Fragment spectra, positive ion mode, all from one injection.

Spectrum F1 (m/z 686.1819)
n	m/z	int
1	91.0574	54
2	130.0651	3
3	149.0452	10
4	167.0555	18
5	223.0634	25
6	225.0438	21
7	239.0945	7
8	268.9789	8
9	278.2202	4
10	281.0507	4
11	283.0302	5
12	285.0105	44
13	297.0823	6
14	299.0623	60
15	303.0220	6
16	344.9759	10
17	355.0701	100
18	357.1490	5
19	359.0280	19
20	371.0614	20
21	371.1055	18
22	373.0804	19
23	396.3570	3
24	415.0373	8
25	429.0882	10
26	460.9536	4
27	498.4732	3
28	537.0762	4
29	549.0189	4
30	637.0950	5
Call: Likely siloxane background ion. Estimated probability 0.95. Observed at 774 s.

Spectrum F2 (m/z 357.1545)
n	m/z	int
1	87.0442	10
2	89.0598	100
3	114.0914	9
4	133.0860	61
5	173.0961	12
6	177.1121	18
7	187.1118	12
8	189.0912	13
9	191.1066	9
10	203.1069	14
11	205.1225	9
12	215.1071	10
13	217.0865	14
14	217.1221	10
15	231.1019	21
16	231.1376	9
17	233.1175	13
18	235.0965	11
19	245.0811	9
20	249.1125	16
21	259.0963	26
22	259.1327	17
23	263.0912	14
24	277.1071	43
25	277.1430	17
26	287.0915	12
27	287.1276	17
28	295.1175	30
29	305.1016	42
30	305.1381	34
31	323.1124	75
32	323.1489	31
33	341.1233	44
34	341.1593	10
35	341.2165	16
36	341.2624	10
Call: C17H25O8+; most likely C17H24O8 as [M+H]+. No structure assigned. Estimated probability 0.79. Observed at 228 s.
Chance of each structure for C17H24O8 [M+H]+: CC(=O)OC1C(O)C2OC3CC(C)C(=O)C(O)C3(CO)C1(C)C21CO1 (0.25); none of these (0.75)
Peaks: m/z 87.0442 C4H7O2+; m/z 89.0598 C4H9O2+; m/z 133.0860 C6H13O3+; m/z 173.0961 C12H13O+; m/z 177.1121 C8H17O4+; m/z 187.1118 C13H15O+; m/z 189.0912 C12H13O2+; m/z 191.1066 C12H15O2+; m/z 203.1069 C13H15O2+; m/z 205.1225 C13H17O2+; m/z 215.1071 C14H15O2+; m/z 217.1221 C14H17O2+; m/z 231.1019 C14H15O3+; m/z 231.1376 C15H19O2+; m/z 233.1175 C14H17O3+; m/z 235.0965 C13H15O4+; m/z 245.0811 C14H13O4+; m/z 249.1125 C14H17O4+; m/z 259.0963 C15H15O4+; m/z 259.1327 C16H19O3+; m/z 263.0912 C14H15O5+; m/z 277.1071 C15H17O5+; m/z 277.1430 C16H21O4+; m/z 287.0915 C16H15O5+; m/z 295.1175 C15H19O6+; m/z 305.1016 C16H17O6+; m/z 323.1124 C16H19O7+; m/z 341.1233 C16H21O8+

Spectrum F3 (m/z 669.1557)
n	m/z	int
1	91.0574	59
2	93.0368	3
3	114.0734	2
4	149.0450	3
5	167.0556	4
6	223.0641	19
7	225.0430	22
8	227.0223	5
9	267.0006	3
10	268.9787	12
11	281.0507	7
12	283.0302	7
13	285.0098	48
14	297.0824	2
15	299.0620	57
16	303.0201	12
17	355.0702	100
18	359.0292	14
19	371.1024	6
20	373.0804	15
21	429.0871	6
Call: Likely siloxane background ion. Estimated probability 0.95. Observed at 680 s.

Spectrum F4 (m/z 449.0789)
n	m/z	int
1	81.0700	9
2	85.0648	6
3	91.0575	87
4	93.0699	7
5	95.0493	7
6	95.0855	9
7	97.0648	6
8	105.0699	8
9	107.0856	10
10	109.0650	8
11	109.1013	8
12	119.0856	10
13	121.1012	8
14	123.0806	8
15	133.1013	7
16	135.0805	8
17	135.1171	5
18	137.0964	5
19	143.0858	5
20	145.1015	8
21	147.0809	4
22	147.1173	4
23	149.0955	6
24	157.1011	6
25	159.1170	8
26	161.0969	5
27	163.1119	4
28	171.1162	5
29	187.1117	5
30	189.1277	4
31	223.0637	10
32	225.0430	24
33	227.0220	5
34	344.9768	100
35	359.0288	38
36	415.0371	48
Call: Small ions: 159.1170 C12H15+, 157.1011 C12H13+, 145.1015 C11H13+, 137.0964 C9H13O+, 135.0805 C9H11O+, 133.1013 C10H13+, 123.0806 C8H11O+, 121.1012 C9H13+, 119.0856 C9H11+, 109.1013 C8H13+, 109.0650 C7H9O+, 107.0856 C8H11+, 105.0699 C8H9+, 97.0648 C6H9O+, 95.0855 C7H11+, 95.0493 C6H7O+, 93.0699 C7H9+, 85.0648 C5H9O+, 81.0700 C6H9+. Observed at 580 s.

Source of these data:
Source given for the study: environmental samples
MS platform: Q Exactive
Study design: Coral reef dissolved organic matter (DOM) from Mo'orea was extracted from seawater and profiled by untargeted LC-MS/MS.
Method: Q Exactive LC-MS/MS, PPL extract
Material: seawater DOM (PPL extract)
Setting: coral reef, Mo'orea
Dataset: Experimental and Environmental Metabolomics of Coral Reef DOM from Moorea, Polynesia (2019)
